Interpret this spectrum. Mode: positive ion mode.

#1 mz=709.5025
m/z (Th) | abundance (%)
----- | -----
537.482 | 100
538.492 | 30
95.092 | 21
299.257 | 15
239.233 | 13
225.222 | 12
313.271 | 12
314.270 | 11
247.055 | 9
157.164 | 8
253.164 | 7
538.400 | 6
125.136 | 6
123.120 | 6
Best ion formula, uncertain: C37H74O10P+. Retention time: 399 s.
Fragment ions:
225.222 = C15H29O+
253.164 = C11H25O6+
299.257 = C18H35O3+

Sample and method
MS platform: maXis
Run type: blank
Study: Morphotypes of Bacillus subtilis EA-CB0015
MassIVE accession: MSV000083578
